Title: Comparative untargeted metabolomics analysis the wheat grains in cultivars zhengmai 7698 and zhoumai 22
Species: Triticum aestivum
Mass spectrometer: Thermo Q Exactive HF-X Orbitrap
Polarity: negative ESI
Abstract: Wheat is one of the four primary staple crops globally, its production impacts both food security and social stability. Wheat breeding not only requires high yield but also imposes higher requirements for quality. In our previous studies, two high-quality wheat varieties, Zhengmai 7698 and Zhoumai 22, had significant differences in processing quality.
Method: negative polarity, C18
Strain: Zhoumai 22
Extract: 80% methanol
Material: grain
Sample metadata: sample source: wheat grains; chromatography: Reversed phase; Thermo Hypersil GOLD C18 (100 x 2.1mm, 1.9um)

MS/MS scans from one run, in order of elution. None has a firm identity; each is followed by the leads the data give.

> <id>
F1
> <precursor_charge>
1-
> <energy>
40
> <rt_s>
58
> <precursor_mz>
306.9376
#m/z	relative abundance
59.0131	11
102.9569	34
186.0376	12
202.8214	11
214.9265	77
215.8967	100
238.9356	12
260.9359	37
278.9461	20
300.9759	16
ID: Likely inorganic or metal-containing ion. (p = 0.80)

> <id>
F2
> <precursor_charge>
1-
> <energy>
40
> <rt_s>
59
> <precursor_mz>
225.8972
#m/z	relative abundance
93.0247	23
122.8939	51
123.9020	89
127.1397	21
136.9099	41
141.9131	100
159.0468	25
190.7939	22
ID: Likely inorganic or metal-containing ion. (p = 0.80)

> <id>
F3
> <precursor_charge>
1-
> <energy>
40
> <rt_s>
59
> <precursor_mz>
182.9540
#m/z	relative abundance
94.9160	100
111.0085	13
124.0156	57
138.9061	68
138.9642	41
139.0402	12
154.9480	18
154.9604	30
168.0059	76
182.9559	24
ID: Precursor loses CO2 to 138.9642. The spectrum may be mixed.

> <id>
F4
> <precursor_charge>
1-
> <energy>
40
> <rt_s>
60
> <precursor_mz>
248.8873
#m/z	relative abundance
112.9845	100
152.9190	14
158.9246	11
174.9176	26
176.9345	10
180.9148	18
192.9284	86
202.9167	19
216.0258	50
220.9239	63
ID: Likely inorganic or metal-containing ion. (p = 0.80) The spectrum may be mixed.

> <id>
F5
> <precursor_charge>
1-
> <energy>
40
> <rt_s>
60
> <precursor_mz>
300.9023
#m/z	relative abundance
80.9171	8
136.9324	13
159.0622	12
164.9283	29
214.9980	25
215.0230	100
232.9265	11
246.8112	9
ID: Likely inorganic or metal-containing ion. A better scan would help confirm this. (p = 0.78)

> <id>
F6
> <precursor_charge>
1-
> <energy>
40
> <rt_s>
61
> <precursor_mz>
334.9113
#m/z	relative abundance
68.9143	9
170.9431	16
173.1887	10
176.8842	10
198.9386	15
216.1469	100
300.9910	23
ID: Likely inorganic or metal-containing ion. A better scan would help confirm this. (p = 0.78)

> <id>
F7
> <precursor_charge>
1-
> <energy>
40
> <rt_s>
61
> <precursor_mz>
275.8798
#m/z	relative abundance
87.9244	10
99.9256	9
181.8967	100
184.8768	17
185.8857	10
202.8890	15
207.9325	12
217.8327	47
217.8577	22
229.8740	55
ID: Likely inorganic or metal-containing ion. (p = 0.80)

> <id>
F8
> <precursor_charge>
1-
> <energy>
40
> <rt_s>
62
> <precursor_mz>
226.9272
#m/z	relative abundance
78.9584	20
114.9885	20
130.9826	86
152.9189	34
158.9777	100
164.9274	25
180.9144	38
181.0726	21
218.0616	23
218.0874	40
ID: Likely inorganic or metal-containing ion. (p = 0.80) The spectrum may be mixed.

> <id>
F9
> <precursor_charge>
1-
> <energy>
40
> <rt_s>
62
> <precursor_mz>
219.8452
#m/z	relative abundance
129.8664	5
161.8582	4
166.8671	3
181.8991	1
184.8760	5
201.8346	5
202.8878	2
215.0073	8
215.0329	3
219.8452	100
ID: Likely inorganic or metal-containing ion. (p = 0.80)

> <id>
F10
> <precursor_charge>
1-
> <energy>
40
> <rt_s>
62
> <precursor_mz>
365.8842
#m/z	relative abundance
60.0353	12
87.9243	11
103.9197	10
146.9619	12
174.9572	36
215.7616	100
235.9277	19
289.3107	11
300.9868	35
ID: Likely inorganic or metal-containing ion. (p = 0.65)

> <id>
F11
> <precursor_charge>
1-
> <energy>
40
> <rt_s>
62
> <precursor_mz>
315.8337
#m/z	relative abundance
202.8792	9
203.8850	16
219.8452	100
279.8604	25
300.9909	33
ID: Likely inorganic or metal-containing ion. (p = 0.80)

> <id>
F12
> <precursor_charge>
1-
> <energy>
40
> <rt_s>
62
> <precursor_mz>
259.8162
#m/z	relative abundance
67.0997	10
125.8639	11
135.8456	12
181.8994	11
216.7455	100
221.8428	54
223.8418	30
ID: Likely inorganic or metal-containing ion. (p = 0.65)

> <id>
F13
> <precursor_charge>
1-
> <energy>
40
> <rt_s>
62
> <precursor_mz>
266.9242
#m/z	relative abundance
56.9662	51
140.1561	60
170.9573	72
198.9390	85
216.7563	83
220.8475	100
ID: Likely inorganic or metal-containing ion. (p = 0.65) The spectrum may be mixed.

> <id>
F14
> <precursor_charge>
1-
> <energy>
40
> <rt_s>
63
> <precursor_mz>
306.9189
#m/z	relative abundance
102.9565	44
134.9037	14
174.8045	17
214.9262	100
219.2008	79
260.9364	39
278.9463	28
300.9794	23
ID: Likely inorganic or metal-containing ion. (p = 0.80) The spectrum may be mixed.

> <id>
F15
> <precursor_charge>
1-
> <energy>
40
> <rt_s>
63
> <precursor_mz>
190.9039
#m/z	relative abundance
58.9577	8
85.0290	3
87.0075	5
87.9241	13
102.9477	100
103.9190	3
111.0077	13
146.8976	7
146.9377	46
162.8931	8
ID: Likely inorganic or metal-containing ion. (p = 0.80) The spectrum may be mixed.

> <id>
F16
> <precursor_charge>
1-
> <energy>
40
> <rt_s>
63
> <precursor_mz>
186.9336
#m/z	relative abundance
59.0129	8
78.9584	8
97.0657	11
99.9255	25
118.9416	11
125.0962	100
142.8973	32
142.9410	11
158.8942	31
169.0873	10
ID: Likely inorganic or metal-containing ion. (p = 0.80) The spectrum may be mixed.

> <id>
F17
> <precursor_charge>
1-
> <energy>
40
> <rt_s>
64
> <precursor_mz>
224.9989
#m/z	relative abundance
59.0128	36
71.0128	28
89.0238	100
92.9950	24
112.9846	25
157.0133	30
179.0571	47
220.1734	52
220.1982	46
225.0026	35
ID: No annotation. The spectrum may be mixed.

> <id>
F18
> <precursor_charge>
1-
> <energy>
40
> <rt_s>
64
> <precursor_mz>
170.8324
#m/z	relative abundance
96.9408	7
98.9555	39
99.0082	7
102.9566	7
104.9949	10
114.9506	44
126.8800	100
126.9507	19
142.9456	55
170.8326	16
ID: Likely inorganic or metal-containing ion. (p = 0.80) The spectrum may be mixed.

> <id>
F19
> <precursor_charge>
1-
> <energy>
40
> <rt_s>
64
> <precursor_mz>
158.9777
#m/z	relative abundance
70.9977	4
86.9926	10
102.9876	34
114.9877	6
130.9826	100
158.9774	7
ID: Reads as magnesium adduct ion (MgC3H3O6-). (p = 0.86)

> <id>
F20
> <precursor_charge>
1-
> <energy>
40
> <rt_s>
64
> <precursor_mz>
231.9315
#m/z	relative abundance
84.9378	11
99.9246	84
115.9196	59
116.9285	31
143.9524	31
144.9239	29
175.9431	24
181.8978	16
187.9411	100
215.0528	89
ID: Likely inorganic or metal-containing ion. (p = 0.80)

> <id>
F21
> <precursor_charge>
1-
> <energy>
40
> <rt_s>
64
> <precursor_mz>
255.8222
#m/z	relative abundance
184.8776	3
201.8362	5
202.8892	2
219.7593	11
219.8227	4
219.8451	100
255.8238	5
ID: Likely inorganic or metal-containing ion. (p = 0.80)

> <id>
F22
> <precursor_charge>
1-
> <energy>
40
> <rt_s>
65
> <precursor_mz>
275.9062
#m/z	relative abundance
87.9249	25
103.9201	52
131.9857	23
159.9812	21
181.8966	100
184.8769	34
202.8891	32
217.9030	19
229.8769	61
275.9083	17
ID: Likely inorganic or metal-containing ion. (p = 0.80) The spectrum may be mixed.

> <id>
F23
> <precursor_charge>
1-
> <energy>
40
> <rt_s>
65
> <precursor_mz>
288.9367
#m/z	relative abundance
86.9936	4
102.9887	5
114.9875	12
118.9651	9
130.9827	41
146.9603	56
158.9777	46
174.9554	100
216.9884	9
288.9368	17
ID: Likely inorganic or metal-containing ion. (p = 0.80)

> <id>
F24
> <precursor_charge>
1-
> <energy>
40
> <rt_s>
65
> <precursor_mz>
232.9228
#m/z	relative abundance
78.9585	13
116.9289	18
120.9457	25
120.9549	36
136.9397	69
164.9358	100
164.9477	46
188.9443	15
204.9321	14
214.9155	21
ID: Likely inorganic or metal-containing ion. (p = 0.80) The spectrum may be mixed.

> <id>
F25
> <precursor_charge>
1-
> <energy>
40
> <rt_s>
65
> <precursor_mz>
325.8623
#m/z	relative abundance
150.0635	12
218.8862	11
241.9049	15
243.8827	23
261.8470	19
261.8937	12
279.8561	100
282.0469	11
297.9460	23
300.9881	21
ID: Likely inorganic or metal-containing ion. (p = 0.80)

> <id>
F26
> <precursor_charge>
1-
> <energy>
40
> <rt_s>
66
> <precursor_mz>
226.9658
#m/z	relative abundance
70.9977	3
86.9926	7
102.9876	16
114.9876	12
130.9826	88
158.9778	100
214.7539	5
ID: Likely inorganic or metal-containing ion. A better scan would help confirm this. (p = 0.78)

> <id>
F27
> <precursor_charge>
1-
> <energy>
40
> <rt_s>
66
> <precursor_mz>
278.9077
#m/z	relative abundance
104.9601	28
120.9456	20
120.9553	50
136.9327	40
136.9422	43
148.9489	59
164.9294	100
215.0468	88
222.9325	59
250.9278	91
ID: Likely inorganic or metal-containing ion. (p = 0.80) The spectrum may be mixed.

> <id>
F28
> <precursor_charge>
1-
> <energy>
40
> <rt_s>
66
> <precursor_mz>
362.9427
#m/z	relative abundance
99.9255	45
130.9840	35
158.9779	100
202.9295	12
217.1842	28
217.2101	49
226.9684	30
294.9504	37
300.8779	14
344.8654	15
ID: Likely inorganic or metal-containing ion. (p = 0.65)

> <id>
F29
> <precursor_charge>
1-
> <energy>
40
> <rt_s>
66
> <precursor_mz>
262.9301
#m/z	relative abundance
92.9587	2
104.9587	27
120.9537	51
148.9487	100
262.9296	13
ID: Likely inorganic or metal-containing ion. (p = 0.80)

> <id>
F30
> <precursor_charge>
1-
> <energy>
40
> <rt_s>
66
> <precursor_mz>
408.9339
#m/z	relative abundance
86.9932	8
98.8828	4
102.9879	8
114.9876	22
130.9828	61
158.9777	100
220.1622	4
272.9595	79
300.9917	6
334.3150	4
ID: Likely inorganic or metal-containing ion. (p = 0.80)

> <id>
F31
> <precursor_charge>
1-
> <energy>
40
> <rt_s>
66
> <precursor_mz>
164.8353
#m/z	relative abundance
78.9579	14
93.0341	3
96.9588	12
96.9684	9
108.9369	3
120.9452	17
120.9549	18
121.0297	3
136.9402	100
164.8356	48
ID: Likely inorganic or metal-containing ion. (p = 0.80) The spectrum may be mixed.

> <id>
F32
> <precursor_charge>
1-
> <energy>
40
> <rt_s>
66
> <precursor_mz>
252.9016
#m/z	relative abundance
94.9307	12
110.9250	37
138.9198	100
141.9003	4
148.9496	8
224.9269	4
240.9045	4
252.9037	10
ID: Likely inorganic or metal-containing ion. (p = 0.80)

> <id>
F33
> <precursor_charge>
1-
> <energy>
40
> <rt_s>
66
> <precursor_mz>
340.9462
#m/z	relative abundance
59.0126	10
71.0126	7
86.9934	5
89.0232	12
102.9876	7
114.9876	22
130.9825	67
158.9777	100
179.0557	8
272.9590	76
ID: Likely inorganic or metal-containing ion. (p = 0.80)

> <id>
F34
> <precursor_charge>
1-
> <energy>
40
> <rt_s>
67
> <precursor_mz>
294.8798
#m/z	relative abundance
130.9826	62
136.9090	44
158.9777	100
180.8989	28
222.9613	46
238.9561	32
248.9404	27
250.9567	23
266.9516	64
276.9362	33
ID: Likely inorganic or metal-containing ion. (p = 0.80) The spectrum may be mixed.
